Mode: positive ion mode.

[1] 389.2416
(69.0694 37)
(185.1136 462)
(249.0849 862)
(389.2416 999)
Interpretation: Tentative formulas, best first: C18H39NaO5P+ 0.27. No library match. Eluted at 13.2 min.

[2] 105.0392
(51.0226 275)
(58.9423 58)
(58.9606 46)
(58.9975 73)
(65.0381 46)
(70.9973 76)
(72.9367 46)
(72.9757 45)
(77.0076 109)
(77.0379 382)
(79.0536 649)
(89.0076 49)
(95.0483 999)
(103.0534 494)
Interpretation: Neutral losses: C2H4 to 77.0076. No formula scored well. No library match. Eluted at 13.3 min.

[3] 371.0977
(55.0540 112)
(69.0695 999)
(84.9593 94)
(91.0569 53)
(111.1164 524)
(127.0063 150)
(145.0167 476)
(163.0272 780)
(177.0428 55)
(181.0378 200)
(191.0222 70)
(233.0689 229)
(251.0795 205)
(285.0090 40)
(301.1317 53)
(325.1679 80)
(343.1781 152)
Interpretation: Low-mass fragments fit 111.1164 C8H15+, 69.0695 C5H9+, 55.0540 C4H7+. No formula scored well. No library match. Eluted at 13.1 min.

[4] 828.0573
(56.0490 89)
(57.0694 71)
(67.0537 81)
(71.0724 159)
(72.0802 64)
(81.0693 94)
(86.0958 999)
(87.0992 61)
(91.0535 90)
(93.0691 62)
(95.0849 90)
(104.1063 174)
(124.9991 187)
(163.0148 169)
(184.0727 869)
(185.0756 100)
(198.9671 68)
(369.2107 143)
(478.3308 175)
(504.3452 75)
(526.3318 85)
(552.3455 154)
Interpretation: Low-mass fragments fit 104.1063 C5H14NO+, 95.0849 C7H11+, 93.0691 C7H9+, 91.0535 C7H7+, 86.0958 C5H12N+, 81.0693 C6H9+, 72.0802 C4H10N+, 67.0537 C5H7+, 57.0694 C4H9+, 56.0490 C3H6N+. Commonly read as 104.1063 (choline), though other structures fit. No formula scored well. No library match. Eluted at 13.1 min.

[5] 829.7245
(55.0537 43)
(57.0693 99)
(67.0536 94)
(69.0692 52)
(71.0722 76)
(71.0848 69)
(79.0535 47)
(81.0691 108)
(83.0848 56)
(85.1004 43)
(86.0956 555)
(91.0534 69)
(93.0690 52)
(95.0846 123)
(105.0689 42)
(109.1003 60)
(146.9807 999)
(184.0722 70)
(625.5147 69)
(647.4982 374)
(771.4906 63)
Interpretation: Low-mass fragments fit 109.1003 C8H13+, 95.0846 C7H11+, 93.0690 C7H9+, 91.0534 C7H7+, 86.0956 C5H12N+, 83.0848 C6H11+, 81.0691 C6H9+, 71.0848 C5H11+, 69.0692 C5H9+, 67.0536 C5H7+, 57.0693 C4H9+. No formula scored well. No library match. Eluted at 13.0 min.

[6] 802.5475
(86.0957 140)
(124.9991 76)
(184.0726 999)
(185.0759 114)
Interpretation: Ion formula probably C45H82KNO6P+. Another ion of the same compound would help confirm this. Confidence 0.64. Eluted at 13.0 min.
Peak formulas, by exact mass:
  86.0957 C5H12N+

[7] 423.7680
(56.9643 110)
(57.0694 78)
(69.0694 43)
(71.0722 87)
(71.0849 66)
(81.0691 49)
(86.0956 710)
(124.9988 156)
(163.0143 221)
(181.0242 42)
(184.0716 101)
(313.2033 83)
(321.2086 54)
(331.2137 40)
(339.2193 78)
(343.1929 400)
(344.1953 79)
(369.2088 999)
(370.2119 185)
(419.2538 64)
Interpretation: Low-mass fragments fit 86.0956 C5H12N+, 71.0849 C5H11+, 57.0694 C4H9+. No formula scored well. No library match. Eluted at 13.0 min.

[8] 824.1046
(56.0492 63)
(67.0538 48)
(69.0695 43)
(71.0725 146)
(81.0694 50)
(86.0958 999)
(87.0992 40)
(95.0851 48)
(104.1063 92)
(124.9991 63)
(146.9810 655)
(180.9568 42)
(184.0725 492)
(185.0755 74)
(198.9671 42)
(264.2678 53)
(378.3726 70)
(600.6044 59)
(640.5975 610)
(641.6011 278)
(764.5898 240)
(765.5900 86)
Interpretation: Low-mass fragments fit 104.1063 C5H14NO+, 86.0958 C5H12N+, 81.0694 C6H9+, 56.0492 C3H6N+. No formula scored well. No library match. Eluted at 13.1 min.

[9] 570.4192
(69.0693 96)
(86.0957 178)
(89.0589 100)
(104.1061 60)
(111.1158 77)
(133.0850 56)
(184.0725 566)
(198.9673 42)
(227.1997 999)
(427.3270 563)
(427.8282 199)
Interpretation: Low-mass fragments fit 133.0850 C6H13O3+, 111.1158 C8H15+, 104.1061 C5H14NO+, 89.0589 C4H9O2+, 86.0957 C5H12N+, 69.0693 C5H9+. No formula scored well. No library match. Eluted at 13.1 min.

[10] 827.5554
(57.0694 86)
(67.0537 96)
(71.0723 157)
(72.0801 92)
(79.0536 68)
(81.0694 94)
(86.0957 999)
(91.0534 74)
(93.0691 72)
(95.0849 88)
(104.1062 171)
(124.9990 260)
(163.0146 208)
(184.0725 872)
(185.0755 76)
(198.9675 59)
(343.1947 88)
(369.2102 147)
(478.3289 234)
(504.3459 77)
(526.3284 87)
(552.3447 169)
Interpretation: Low-mass fragments fit 104.1062 C5H14NO+, 95.0849 C7H11+, 93.0691 C7H9+, 91.0534 C7H7+, 86.0957 C5H12N+, 81.0694 C6H9+, 79.0536 C6H7+, 72.0801 C4H10N+, 67.0537 C5H7+, 57.0694 C4H9+. Commonly read as 104.1062 (choline), though other structures fit. No formula scored well. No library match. Eluted at 13.1 min.

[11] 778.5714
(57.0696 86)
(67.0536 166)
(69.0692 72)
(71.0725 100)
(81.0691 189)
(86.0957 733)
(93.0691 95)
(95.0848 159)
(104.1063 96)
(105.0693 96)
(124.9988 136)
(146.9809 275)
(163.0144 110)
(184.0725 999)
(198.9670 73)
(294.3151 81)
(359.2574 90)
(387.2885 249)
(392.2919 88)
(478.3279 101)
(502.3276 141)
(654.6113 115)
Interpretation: Ion C45H81NO7P+, likely [M+H]+ of C45H80NO7P; structure open. Likely class: Glycerophospholipids. Confidence 0.73. Eluted at 13.0 min.
Peak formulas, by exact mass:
  654.6113 C44H80NO2+ (CHO5P lost)
  392.2919 C27H38NO+
  387.2885 C28H37N+•
  184.0725 C5H15NO4P+
  163.0144 C5H8O4P+
  124.9988 C2H6O4P+
  105.0693 C8H9+
  104.1063 C5H14NO+
  95.0848 C7H11+
  93.0691 C7H9+
  86.0957 C5H12N+
  81.0691 C6H9+
  69.0692 C5H9+
  67.0536 C5H7+
  57.0696 C4H9+

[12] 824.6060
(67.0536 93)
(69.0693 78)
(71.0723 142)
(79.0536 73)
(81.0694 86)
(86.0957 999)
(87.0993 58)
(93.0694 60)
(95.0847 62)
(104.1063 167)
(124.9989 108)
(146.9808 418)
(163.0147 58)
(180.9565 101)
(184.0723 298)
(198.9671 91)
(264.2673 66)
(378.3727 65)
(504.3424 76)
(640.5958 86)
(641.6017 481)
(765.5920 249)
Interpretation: Low-mass fragments fit 104.1063 C5H14NO+, 95.0847 C7H11+, 93.0694 C7H9+, 86.0957 C5H12N+, 81.0694 C6H9+, 79.0536 C6H7+, 69.0693 C5H9+, 67.0536 C5H7+. Commonly read as 104.1063 (choline), though other structures fit. No formula scored well. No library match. Eluted at 13.2 min.

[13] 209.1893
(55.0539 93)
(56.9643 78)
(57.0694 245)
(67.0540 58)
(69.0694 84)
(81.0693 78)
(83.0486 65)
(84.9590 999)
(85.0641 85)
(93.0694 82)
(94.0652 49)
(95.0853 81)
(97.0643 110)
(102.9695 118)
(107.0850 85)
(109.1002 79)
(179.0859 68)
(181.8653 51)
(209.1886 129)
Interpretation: Ion formula probably C14H25O+. Some main peaks are unassigned, so the spectrum may be mixed. Eluted at 12.9 min.

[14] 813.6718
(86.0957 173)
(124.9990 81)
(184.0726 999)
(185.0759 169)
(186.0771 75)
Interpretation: A weak lead: SM 42:3;O2, C47H91N2O6P, [M+H]+. The selected precursor is its M+2 isotope peak. Confidence 0.65. Eluted at 13.2 min.

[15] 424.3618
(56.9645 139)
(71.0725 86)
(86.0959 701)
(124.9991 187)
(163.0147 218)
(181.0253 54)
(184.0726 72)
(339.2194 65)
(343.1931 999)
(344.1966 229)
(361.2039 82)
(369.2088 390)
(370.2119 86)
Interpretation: Ion formula probably C22H50NO6+. This spectrum alone may not be enough to confirm it. Some main peaks are unassigned, so the spectrum may be mixed. Eluted at 13.1 min.

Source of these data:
MS platform: Orbitrap Fusion Lumos
Run type: blank
Method: C18 HSS T3, positive mode
Title: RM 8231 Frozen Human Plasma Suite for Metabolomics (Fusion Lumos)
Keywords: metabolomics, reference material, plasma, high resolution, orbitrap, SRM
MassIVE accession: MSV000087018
